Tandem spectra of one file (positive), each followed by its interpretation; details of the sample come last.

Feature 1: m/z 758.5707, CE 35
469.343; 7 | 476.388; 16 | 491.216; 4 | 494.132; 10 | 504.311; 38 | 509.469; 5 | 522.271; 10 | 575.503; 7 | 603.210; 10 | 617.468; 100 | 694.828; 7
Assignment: Tentative composition C42H81NO8P+. Much of the strong signal is not assigned to this ion. RT = 2881 s

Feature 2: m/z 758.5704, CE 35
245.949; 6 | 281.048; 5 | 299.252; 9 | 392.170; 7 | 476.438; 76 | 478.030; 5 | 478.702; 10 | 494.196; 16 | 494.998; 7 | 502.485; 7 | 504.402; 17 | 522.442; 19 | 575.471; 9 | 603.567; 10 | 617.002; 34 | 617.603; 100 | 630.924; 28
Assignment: Tentative composition C42H81NO8P+. A better scan would help confirm this. Estimated probability 0.77. RT = 2883 s.
Peak assignments: 502.485 = C30H64NO4+ | 575.471 = C36H63O5+

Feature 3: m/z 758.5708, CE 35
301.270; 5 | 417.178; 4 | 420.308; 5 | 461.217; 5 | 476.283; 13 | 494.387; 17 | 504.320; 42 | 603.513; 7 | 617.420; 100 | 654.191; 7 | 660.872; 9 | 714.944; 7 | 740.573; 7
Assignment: Tentative composition C42H81NO8P+. A better scan would help confirm this. Estimated probability 0.77. RT = 2884 s.
Peak assignments: 494.387 = C29H52NO5+ | 603.513 = C35H72O5P+ | 617.420 = C33H62O8P+

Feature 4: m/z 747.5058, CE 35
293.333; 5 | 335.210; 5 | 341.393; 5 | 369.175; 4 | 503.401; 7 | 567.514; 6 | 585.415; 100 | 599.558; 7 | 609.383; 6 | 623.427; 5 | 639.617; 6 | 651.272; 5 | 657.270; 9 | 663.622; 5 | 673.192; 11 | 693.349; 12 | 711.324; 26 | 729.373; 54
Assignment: Tentative composition C43H71O10+. Much of the strong signal is not assigned to this ion. RT = 2885 s

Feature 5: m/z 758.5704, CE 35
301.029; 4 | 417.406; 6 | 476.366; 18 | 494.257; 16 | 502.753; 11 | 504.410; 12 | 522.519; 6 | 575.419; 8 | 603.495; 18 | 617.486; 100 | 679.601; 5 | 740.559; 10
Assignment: Tentative composition C42H81NO8P+. A better scan would help confirm this. RT = 2886 s

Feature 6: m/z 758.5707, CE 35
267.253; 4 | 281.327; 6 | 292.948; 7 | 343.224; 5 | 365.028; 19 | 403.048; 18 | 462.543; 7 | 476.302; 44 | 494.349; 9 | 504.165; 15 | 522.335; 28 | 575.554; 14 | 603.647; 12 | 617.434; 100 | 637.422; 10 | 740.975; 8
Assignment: Tentative composition C42H81NO8P+. Much of the strong signal is not assigned to this ion. RT = 2888 s

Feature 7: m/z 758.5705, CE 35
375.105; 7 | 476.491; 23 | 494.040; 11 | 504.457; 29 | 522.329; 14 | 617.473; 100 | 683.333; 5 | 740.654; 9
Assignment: Tentative composition C42H81NO8P+. A better scan would help confirm this. Estimated probability 0.77. RT = 2890 s.
Peak assignments: 504.457 = C29H63NO3P+

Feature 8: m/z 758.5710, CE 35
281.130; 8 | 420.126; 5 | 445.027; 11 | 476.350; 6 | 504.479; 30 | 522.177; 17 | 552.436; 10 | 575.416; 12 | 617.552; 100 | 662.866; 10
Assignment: C42H81NO8P+; most likely C42H80NO8P as [M+H]+. No structure assigned. Estimated probability 0.79. RT = 2891 s.
Peak assignments: 476.350 = C25H51NO5P+ | 504.479 = C33H62NO2+ | 552.436 = C29H63NO6P+ | 617.552 = C40H73O4+

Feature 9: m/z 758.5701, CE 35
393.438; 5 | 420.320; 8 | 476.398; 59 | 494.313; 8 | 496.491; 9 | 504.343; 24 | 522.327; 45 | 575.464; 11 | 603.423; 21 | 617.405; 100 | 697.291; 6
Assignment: Tentative composition C42H81NO8P+. A better scan would help confirm this. Estimated probability 0.77. RT = 2893 s.
Peak assignments: 420.320 = C22H47NO4P+ | 496.491 = C35H62N+ | 504.343 = C26H51NO6P+ | 575.464 = C36H63O5+

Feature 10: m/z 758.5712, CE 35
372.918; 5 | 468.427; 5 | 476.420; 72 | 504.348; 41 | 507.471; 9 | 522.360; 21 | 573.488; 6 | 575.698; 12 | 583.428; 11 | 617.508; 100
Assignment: Tentative composition C42H81NO8P+. A better scan would help confirm this. Estimated probability 0.77. RT = 2895 s.
Peak assignments: 476.420 = C27H59NO3P+ | 504.348 = C26H51NO6P+ | 522.360 = C26H53NO7P+ | 573.488 = C37H65O4+ | 583.428 = C30H64O8P+

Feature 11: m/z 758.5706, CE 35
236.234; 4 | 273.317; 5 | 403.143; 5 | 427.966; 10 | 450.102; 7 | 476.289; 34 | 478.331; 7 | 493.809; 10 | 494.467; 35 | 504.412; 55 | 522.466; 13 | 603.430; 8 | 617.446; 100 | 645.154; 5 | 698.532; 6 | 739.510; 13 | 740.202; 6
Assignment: Tentative composition C42H81NO8P+. A better scan would help confirm this. Estimated probability 0.77. RT = 2898 s.
Peak assignments: 478.331 = C24H49NO6P+ | 522.466 = C29H65NO4P+

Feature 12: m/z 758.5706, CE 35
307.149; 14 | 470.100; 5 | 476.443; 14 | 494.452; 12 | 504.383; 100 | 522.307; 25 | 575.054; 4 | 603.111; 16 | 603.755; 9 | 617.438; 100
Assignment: Tentative composition C42H81NO8P+. A better scan would help confirm this. Estimated probability 0.77. RT = 2900 s.
Peak assignments: 476.443 = C31H58NO2+ | 504.383 = C27H55NO5P+

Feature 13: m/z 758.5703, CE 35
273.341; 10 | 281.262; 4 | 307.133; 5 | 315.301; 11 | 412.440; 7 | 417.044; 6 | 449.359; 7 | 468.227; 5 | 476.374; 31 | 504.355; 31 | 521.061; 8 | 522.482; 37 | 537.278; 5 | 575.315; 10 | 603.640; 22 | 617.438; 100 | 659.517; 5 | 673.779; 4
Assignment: Tentative composition C42H81NO8P+. A better scan would help confirm this. Estimated probability 0.77. RT = 2901 s.
Peak assignments: 449.359 = C28H49O4+ | 476.374 = C29H50NO4+ | 659.517 = C41H72O4P+

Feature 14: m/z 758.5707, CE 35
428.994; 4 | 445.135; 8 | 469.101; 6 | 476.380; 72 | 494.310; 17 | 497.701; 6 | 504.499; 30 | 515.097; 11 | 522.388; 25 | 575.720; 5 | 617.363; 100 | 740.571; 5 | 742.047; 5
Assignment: Tentative composition C42H81NO8P+. A better scan would help confirm this. Much of the strong signal is not assigned to this ion. RT = 2903 s

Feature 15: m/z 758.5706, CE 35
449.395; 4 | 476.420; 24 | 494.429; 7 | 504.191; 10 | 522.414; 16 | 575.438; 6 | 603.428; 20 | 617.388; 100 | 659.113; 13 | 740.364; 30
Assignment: Tentative composition C42H81NO8P+. Much of the strong signal is not assigned to this ion. RT = 2904 s

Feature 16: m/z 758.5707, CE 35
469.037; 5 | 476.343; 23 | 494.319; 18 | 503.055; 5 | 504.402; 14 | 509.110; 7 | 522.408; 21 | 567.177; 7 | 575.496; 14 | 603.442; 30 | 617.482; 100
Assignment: Tentatively the lipid PC 34:2 (C42H80NO8P, [M+H]+). Estimated probability 0.61. RT = 2906 s.
Peak assignments: 504.402 = C31H54NO4+ | 522.408 = C31H57NO3P+ | 603.442 = C33H64O7P+

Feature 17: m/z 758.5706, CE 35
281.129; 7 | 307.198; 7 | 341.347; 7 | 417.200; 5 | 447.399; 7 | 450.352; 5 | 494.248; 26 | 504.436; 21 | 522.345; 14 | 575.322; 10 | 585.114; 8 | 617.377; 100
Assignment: Tentative composition C42H81NO8P+. Much of the strong signal is not assigned to this ion. RT = 2913 s

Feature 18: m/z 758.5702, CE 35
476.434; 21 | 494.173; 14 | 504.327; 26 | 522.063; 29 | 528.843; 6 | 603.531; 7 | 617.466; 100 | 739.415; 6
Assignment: Tentative composition C42H81NO8P+. Much of the strong signal is not assigned to this ion. RT = 2921 s

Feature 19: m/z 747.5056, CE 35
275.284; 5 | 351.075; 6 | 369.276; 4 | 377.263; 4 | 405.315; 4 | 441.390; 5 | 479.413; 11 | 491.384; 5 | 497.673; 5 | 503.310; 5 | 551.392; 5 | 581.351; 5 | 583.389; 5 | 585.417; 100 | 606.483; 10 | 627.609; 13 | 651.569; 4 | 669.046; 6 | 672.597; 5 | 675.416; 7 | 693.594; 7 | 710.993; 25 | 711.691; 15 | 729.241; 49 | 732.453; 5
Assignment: Tentative composition C43H71O10+. Estimated probability 0.66. RT = 2921 s.
Peak assignments: 369.276 = C25H37O2+ | 405.315 = C29H41O+ | 441.390 = C27H53O4+ | 479.413 = C30H55O4+ | 491.384 = C34H51O2+ | 551.392 = C32H55O7+ | 583.389 = C32H55O9+ | 585.417 = C36H57O6+ | 675.416 = C38H59O10+

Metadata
Organism listed for the study: Spinacia oleracea
MS platform: LTQ-FT (Thermo Fisher Scientific)
Run details: treatment: UV cut film; tissue: leaf; organism: Spinacia oleracea
